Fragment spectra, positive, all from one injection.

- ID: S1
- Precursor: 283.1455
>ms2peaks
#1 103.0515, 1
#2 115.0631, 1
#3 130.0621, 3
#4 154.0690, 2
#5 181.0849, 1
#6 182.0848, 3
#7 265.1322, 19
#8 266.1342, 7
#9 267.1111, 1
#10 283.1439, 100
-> Likely formula C17H18N2O2 ([M+H]+, ion C17H19N2O2+). A better scan would help confirm this. Retention 8.9 min.

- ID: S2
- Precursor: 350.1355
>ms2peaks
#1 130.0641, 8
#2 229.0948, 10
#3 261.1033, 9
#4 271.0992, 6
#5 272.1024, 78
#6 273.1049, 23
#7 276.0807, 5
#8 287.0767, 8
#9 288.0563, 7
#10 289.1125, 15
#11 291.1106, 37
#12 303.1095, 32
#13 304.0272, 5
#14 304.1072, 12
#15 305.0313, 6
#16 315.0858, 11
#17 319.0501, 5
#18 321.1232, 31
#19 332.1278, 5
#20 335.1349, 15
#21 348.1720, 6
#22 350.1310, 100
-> Low-mass fragments fit 130.0641 C9H8N+. Retention 9.0 min.

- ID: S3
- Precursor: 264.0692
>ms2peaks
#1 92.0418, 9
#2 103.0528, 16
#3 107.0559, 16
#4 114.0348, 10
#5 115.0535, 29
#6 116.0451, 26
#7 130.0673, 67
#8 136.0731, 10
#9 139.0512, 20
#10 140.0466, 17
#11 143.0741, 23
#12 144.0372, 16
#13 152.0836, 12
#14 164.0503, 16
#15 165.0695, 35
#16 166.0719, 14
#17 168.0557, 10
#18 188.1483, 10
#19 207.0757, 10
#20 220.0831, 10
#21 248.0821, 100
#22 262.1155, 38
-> Low-mass fragments fit 115.0535 C9H7+. Retention 9.1 min.

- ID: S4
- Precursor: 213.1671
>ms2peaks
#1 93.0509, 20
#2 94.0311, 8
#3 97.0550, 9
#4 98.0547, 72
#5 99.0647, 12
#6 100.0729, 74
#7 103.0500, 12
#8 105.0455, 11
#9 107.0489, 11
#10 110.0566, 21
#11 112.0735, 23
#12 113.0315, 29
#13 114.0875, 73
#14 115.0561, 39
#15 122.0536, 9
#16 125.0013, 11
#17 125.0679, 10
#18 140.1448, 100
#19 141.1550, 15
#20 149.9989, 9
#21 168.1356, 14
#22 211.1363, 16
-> Unknown. Retention 9.3 min.

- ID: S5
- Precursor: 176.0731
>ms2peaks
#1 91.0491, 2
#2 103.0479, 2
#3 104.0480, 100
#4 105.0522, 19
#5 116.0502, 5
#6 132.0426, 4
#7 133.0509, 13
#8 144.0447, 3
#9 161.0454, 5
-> Likely formula C10H9NO2 ([M+H]+, ion C10H10NO2+). Retention 9.6 min.

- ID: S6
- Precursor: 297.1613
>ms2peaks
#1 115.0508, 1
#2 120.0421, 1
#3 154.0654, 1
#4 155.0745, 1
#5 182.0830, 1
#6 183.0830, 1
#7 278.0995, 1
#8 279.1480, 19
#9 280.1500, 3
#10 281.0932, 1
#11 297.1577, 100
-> Fragments: 279.1480 C18H19N2O+, 154.0654 C11H8N+. Likely formula C18H20N2O2 ([M+H]+, ion C18H21N2O2+). Retention 9.7 min.
Ranked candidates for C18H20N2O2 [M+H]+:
CC12CCC(c3c(C(=O)O)nn(-c4ccccc4)c31)C2(C)C 15%
CC1CC(=O)C2=C(C1)N1CCc3ccccc3C1CC2=NO 15%
8,8-dipyridin-2-yloct-7-enoic acid, O=C(O)CCCCCC=C(c1ccccn1)c1ccccn1 4%
other 66%

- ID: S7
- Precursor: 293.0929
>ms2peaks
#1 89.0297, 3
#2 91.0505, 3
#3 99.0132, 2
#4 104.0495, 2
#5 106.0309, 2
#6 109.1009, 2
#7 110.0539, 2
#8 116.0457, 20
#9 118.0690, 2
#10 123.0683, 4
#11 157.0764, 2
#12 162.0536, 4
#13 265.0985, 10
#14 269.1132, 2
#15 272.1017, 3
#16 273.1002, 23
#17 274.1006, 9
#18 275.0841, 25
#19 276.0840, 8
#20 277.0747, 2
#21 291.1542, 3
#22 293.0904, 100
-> Fragment formulas: 162.0536 C9H8NO2+, 104.0495 C7H6N+. Likely formula C17H12N2O3 ([M+H]+, ion C17H13N2O3+). Retention 9.7 min.

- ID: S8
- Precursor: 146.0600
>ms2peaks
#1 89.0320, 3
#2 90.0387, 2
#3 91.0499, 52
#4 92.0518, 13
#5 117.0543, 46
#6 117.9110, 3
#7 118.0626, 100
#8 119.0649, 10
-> Ion formula probably C9H8NO+. A better scan would help confirm this. Much of the strong signal is not assigned to this ion. Retention 9.9 min.

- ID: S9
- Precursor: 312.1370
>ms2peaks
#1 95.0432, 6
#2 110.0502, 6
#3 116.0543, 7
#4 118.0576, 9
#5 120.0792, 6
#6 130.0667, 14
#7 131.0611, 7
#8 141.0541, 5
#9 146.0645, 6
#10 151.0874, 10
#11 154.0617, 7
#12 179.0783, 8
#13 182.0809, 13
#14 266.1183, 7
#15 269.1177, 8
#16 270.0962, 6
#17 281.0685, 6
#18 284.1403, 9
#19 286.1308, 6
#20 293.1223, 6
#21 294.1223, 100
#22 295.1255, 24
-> Likely formula C17H17N3O3 ([M+H]+, ion C17H18N3O3+). A better scan would help confirm this. Retention 10.0 min.

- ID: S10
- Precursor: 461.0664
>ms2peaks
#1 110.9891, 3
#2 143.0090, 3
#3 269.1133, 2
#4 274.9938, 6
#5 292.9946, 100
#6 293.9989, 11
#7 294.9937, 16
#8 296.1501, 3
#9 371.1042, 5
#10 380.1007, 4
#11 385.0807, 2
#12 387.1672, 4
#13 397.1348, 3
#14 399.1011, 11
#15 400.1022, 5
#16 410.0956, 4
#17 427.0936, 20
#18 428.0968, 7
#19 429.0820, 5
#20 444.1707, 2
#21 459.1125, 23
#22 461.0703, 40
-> Ranked ion formulas (unconfirmed): C17H18FN2O10S+, score 0.20. Retention 10.0 min.

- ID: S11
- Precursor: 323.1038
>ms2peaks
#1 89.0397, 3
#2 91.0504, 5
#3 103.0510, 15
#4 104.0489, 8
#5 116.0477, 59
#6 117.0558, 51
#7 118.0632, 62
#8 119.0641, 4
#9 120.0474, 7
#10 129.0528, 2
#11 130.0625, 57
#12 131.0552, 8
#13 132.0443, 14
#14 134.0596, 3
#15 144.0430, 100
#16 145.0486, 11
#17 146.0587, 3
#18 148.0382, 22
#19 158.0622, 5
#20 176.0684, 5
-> Ion formula probably C18H15N2O4+. Retention 10.1 min.

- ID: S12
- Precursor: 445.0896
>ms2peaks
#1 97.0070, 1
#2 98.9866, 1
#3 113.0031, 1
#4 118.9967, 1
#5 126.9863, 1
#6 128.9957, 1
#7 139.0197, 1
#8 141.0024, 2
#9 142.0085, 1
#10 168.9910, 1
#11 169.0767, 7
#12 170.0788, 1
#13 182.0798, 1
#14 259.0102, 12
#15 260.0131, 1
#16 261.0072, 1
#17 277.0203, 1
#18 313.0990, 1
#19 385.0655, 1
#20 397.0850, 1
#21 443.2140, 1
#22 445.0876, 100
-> Losses from the precursor: CH4S to 397.0850, C2H4O2 to 385.0655. Retention 10.3 min.

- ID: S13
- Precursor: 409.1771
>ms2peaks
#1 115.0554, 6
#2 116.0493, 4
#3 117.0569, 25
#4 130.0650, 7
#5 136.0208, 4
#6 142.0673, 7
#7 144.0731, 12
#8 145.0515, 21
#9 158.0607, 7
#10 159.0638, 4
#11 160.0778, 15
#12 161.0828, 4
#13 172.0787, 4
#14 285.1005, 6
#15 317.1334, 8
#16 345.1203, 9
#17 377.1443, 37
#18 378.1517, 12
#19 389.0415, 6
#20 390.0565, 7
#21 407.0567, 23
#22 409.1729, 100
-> Low-mass fragments fit 130.0650 C9H8N+, 116.0493 C8H6N+. Retention 10.6 min.

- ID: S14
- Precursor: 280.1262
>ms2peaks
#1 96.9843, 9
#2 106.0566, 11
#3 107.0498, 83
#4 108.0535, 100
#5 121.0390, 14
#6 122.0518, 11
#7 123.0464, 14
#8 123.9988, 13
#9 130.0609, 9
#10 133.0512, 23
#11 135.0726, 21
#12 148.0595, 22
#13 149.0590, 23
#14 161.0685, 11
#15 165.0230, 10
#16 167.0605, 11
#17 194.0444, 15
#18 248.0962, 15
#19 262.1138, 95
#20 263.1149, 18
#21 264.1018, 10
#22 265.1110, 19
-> Losses from the precursor: H2O to 262.1138. Retention 10.9 min.

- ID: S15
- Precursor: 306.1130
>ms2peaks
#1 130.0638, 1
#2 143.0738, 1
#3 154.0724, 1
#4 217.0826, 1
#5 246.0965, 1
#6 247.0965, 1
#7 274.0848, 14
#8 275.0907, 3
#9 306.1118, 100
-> Ion formula probably C19H16NO3+. Retention 11.1 min.

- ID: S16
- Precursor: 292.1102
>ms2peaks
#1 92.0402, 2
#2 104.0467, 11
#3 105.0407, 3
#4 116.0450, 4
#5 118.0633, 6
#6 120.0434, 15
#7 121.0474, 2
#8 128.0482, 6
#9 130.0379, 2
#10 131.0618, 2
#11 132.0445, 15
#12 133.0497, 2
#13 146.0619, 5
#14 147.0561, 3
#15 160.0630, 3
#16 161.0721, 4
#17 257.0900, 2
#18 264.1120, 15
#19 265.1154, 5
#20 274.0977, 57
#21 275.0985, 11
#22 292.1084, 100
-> Ranked ion formulas (unconfirmed): C15H19NO3P+, score 0.10. Losses from the precursor: H2O to 274.0977, CO to 264.1120. Low-mass fragments fit 128.0482 C9H6N+. Retention 11.7 min.

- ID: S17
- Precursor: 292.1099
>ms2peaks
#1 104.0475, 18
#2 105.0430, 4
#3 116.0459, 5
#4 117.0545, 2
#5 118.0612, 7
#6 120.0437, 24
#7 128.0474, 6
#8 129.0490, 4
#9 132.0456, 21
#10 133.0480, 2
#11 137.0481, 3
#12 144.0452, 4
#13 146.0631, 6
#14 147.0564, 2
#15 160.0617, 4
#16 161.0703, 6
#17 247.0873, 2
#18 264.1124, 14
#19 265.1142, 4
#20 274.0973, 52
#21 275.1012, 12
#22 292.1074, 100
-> Losses from the precursor: H2O to 274.0973, CO to 264.1124. Retention 11.7 min.

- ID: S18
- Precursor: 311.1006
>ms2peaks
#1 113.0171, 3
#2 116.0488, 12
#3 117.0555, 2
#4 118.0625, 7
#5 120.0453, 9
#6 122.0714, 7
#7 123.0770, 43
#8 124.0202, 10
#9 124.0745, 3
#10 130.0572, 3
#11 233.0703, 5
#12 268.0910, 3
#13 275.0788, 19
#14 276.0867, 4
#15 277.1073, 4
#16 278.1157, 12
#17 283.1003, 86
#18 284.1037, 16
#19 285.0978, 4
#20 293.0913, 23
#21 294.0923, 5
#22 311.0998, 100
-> Losses from the precursor: 2 H2O to 275.0788. Low-mass fragments fit 116.0488 C8H6N+. Retention 11.8 min.

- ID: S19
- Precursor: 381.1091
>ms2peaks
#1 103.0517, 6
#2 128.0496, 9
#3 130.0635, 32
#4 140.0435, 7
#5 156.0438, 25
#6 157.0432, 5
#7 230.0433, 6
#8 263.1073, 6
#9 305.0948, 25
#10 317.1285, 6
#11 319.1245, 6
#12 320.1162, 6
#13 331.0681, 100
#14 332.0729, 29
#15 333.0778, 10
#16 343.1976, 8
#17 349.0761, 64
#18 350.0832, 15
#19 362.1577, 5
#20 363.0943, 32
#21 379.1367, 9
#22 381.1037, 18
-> Losses from the precursor: H2O to 363.0943. Low-mass fragments fit 128.0496 C9H6N+. Retention 12.2 min.

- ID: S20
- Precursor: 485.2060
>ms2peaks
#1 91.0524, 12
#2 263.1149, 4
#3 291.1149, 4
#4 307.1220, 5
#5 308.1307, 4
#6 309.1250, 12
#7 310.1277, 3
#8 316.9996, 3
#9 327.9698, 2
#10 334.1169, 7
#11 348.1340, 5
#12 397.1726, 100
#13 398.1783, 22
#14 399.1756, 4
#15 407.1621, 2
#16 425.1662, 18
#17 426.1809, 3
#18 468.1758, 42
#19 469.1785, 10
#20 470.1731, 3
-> Ion formula probably C24H29N4O7+. Retention 12.5 min.

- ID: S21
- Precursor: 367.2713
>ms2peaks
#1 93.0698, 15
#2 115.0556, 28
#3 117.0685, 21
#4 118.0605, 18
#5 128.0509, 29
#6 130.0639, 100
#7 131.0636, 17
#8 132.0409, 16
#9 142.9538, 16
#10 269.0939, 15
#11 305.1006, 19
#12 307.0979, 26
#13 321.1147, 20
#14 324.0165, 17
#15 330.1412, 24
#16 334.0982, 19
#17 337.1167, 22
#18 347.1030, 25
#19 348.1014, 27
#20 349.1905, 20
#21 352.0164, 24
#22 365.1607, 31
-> Low-mass fragments fit 130.0639 C9H8N+, 93.0698 C7H9+. Retention 12.6 min.

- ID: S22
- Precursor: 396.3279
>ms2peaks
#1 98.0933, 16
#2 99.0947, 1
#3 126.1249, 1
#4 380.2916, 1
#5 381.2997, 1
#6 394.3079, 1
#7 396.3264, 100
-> Ion formula C27H42NO+; adduct and structure open. Retention 12.9 min.

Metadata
Sample origin: Paracoccus homiensis
MS platform: micrOTOF-Q II
This injection: medium: A1 liquid medium; material: bacterial culture extract; insecticidal activity class: C; extract: ethyl acetate; method: C18 reverse phase, ESI positive, micrOTOF-Q II
Project: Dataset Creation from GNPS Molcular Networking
